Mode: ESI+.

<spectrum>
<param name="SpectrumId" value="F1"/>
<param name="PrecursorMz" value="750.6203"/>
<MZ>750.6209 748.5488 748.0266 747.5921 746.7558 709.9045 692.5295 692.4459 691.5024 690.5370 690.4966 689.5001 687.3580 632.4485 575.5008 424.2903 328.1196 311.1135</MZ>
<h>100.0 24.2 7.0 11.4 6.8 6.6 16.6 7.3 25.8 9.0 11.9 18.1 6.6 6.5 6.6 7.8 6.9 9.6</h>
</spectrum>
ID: Ion formula probably C45H84NO7+. A better scan would help confirm this. Much of the strong signal is not assigned to this ion. Observed at 11.1 min.

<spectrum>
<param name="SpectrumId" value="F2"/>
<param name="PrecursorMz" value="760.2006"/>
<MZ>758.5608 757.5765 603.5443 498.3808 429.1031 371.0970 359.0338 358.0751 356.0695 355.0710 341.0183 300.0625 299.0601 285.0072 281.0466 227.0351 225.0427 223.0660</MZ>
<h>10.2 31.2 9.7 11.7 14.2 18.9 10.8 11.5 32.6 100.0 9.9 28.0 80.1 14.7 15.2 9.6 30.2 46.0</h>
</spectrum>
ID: Likely siloxane background ion. A better scan would help confirm this. Observed at 10.8 min.

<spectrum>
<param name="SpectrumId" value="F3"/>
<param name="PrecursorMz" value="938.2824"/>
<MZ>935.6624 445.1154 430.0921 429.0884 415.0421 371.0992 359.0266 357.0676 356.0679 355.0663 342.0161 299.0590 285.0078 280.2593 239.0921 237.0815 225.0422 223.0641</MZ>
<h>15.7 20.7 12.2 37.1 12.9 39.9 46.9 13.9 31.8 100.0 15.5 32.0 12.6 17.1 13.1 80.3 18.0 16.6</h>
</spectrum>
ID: Likely siloxane background ion. Observed at 10.9 min.

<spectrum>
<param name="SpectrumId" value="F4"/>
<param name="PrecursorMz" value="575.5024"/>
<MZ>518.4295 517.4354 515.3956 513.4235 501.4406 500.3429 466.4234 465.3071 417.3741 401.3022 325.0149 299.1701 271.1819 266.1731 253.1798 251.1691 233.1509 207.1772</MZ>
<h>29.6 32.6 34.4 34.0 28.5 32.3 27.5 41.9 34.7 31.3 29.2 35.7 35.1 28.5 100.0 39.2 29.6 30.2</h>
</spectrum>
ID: Ion formula probably C37H67O4+. Much of the strong signal is not assigned to this ion. Observed at 10.6 min.

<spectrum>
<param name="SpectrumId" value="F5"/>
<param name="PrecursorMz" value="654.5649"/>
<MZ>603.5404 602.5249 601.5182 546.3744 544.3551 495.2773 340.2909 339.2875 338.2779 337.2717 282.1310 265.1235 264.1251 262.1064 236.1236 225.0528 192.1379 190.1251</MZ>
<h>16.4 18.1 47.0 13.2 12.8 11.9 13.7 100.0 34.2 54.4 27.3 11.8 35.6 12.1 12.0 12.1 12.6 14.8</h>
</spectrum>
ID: Fragments: 601.5182 C39H69O4+, 339.2875 C21H39O3+, 192.1379 C12H18NO+. Ion formula probably C39H76NO6+. Observed at 10.6 min.

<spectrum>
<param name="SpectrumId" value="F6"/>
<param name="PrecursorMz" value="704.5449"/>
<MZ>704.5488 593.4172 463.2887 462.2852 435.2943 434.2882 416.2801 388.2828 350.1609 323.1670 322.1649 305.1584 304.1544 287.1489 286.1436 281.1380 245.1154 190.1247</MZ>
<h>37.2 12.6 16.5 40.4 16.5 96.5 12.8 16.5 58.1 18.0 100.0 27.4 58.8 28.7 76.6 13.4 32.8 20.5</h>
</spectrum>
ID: Formula candidates: C42H74NO7+ (80% of fragment height). The first would be C42H73NO7 as [M+H]+. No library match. Observed at 11.1 min.

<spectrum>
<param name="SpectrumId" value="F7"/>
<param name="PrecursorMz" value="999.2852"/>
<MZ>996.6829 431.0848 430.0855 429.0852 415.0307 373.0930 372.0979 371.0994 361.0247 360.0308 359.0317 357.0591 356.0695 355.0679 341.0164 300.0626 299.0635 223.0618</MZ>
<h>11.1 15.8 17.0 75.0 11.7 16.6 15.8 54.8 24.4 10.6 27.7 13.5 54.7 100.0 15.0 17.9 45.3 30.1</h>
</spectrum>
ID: Likely siloxane background ion. Observed at 11.2 min.

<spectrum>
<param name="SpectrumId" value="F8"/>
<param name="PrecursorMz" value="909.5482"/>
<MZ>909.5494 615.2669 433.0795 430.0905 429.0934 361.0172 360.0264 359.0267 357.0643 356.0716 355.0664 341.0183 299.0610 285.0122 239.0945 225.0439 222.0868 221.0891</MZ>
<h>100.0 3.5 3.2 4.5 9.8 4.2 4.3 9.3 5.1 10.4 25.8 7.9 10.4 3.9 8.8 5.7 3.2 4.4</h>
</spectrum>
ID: Ion formula probably C55H74N4NaO6+. This ion alone may not settle the call. Observed at 12.0 min.

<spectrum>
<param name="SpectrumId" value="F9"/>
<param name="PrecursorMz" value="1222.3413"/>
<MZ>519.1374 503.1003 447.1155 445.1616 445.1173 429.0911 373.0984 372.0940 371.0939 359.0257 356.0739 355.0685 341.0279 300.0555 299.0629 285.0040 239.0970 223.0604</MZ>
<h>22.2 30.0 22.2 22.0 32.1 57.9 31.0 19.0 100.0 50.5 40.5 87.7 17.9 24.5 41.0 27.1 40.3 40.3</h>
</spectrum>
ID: Likely siloxane background ion. Observed at 11.3 min.

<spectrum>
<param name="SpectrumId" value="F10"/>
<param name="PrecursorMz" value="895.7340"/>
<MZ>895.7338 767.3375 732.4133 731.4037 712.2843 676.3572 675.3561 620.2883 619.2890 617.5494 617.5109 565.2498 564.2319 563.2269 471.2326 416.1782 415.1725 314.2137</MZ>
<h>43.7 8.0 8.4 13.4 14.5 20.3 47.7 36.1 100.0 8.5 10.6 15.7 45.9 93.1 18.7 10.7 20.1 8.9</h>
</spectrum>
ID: Ion formula probably C55H100NaO7+. This ion alone may not settle the call. Much of the strong signal is not assigned to this ion. Observed at 10.7 min.

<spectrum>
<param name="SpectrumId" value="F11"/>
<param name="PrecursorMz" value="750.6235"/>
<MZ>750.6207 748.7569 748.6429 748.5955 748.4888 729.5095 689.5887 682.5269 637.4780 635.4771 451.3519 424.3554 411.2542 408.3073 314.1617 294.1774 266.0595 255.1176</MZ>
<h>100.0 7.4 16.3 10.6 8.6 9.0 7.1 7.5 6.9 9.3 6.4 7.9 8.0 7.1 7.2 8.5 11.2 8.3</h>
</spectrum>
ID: Ion formula probably C45H84NO7+. A better scan would help confirm this. Observed at 11.8 min.

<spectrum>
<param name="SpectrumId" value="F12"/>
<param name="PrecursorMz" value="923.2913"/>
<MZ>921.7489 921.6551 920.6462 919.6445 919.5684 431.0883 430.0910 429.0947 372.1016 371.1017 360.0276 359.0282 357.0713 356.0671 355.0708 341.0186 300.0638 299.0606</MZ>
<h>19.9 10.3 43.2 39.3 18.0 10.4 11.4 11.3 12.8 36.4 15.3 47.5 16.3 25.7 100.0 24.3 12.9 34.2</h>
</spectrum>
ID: Likely siloxane background ion. Observed at 11.6 min.

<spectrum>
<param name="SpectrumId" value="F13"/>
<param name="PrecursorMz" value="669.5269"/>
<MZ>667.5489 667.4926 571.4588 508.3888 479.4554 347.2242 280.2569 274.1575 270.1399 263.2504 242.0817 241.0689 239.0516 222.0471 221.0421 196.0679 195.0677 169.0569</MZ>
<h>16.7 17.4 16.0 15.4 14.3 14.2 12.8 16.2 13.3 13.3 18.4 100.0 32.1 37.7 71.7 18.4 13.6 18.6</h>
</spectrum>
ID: Ion formula probably C39H73O8+. This ion alone may not settle the call. Much of the strong signal is not assigned to this ion. Observed at 11.0 min.

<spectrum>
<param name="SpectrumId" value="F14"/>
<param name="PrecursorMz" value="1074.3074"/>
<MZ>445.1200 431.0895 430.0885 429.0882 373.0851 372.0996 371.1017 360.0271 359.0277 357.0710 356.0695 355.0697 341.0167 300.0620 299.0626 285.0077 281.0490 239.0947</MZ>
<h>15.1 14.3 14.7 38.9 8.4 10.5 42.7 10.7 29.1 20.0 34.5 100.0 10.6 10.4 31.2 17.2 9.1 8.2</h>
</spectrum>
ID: Likely siloxane background ion. Observed at 11.6 min.

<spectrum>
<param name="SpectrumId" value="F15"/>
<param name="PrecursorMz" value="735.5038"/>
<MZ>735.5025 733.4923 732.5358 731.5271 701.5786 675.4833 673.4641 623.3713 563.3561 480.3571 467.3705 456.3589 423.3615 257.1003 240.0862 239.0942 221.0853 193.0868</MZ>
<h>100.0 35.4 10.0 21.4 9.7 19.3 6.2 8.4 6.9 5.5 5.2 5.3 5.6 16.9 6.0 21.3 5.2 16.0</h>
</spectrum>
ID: Neutral losses: C2H4O2 to 675.4833. Ion formula probably C40H72NaO10+. A better scan would help confirm this. Observed at 10.2 min.

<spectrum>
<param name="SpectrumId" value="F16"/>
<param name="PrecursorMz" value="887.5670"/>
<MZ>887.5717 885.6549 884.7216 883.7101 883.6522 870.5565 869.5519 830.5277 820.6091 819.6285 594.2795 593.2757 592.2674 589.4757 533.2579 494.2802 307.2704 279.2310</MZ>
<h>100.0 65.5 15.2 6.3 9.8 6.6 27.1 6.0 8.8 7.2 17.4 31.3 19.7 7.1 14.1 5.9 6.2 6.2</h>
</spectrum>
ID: Ion formula probably C55H75N4O6+. Observed at 11.7 min.

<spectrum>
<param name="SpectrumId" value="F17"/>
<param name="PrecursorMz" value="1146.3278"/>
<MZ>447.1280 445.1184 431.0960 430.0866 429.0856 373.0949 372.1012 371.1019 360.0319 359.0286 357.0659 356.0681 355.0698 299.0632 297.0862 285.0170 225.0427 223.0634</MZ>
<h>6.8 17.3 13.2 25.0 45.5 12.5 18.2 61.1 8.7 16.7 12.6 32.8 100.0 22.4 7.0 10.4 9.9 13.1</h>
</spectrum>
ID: Likely siloxane background ion. Observed at 11.1 min.

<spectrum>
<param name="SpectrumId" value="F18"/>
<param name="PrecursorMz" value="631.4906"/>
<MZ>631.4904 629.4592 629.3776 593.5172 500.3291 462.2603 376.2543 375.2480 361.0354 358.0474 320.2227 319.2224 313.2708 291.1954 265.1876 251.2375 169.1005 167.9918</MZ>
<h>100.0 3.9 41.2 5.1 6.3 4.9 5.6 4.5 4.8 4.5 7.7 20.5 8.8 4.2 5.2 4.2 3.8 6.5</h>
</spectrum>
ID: Ion formula C37H68NaO6+; adduct and structure open. This ion alone may not settle the call. Observed at 10.6 min.

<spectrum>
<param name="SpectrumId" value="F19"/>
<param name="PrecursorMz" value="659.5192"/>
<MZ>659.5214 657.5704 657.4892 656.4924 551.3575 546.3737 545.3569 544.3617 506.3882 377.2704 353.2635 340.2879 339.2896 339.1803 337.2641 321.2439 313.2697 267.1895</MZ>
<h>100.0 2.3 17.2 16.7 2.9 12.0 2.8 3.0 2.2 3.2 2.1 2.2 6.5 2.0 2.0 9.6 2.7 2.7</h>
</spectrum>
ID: Ion formula probably C39H72NaO6+. A better scan would help confirm this. Observed at 10.6 min.

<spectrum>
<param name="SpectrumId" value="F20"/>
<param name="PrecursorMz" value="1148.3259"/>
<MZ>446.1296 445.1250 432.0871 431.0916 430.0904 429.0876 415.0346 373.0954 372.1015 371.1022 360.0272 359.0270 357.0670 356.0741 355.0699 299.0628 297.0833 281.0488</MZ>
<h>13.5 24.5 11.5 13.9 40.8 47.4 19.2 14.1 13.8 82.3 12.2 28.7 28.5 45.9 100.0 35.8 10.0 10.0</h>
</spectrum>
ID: Likely siloxane background ion. Observed at 11.1 min.

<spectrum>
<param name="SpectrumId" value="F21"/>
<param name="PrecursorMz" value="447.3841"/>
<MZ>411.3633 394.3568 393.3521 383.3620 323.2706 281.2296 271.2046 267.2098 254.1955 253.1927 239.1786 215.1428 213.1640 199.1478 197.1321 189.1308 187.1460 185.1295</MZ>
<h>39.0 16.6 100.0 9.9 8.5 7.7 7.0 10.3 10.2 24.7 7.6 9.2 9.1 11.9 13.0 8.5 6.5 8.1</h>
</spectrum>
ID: Neutral losses: 2 H2O to 411.3633, 3 H2O to 393.3521. Ion formula probably C29H51O3+. A better scan would help confirm this. Observed at 10.5 min.
Ranked candidates for C29H50O3 [M+H]+: 3,7,16-Trihydroxystigmast-5-ene, CCC(CCC(C)C1C(O)CC2C3C(O)C=C4CC(O)CCC4(C)C3CCC21C)C(C)C (9%); CC(CCC(C)C1C(O)CC2C3CCC4CC(O)CCC4(C)C3CC(O)C21C)C1CC1C (4%); none of these (87%)

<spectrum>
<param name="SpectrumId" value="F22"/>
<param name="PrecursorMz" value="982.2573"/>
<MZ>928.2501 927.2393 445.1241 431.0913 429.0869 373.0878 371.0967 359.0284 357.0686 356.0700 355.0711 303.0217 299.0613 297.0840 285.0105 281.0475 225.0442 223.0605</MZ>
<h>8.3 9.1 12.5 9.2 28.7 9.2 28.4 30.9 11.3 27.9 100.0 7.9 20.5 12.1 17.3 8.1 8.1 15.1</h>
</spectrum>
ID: Likely siloxane background ion. Observed at 11.7 min.

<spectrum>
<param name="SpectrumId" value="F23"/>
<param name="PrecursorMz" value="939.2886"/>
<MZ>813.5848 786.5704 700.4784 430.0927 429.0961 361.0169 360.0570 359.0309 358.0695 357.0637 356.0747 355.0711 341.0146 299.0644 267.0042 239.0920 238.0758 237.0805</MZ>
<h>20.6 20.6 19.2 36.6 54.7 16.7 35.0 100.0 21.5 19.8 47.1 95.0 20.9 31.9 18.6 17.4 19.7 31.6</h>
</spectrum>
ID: Likely siloxane background ion. A better scan would help confirm this. Observed at 10.9 min.

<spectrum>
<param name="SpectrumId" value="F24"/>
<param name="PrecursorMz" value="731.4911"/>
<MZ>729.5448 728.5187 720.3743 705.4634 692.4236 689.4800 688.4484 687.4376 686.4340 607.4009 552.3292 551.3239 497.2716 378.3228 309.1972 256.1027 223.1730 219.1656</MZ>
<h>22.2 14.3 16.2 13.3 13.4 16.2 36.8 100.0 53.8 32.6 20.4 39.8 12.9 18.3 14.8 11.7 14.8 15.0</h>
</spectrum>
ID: Neutral losses: C2H2O to 689.4800, C2H7N to 686.4340. No confident formula. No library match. Observed at 11.4 min.

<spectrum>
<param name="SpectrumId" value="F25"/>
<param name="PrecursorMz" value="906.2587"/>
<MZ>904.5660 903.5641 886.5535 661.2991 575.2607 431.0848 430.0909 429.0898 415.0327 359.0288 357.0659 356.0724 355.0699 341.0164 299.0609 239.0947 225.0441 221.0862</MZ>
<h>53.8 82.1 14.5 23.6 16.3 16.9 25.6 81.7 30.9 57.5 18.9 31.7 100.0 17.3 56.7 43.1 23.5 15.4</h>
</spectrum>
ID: Likely siloxane background ion. A better scan would help confirm this. Observed at 11.8 min.

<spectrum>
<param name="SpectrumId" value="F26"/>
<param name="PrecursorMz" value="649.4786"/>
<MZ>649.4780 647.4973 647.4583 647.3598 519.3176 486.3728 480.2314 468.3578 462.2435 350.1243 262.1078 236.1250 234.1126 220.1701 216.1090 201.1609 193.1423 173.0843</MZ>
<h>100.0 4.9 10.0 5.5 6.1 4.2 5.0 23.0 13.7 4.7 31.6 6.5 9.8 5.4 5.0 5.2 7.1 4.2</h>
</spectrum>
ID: Ion formula probably C37H70KO6+. This ion alone may not settle the call. Observed at 10.6 min.

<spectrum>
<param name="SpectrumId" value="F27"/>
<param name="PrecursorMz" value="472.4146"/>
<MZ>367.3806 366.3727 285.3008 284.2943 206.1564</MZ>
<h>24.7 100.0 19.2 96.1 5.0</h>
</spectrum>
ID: Formula candidates: C31H54NO2+ (50% of fragment height). The first would be C31H53NO2 as [M+H]+. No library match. Observed at 10.5 min.

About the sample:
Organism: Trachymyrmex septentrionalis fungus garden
MS platform: maXis
Study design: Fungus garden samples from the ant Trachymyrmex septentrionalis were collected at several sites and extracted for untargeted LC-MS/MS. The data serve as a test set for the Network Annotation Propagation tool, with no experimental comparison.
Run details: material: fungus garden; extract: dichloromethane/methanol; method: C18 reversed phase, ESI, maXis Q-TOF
Dataset: NSF T septentrionalis Fungus Gardens Extracts 01
Repository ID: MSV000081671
